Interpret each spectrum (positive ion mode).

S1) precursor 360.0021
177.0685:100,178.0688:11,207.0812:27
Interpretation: Ranked ion formulas (unconfirmed): C18H12Cl2NOS+, score 0.18; C12H15BrN3O3S+, score 0.13. Retention time: 112 s.

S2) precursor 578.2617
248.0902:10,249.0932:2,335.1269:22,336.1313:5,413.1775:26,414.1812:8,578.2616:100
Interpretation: No annotation. Retention time: 137 s.

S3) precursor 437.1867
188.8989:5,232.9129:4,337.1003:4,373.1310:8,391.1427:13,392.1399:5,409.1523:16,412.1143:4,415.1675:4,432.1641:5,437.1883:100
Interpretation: Neutral losses: C2H4 to 409.1523, C2H6O to 391.1427. Retention time: 255 s.

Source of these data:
Organism: Cyanobacteria
Mass spectrometer: maXis
Preparation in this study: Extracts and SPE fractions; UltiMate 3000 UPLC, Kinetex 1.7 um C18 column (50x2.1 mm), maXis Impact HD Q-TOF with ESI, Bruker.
Sample: method: C18 reversed phase, ESI, maXis Q-TOF
Data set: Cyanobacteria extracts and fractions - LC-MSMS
Keywords: Cyanobacteria
Accession: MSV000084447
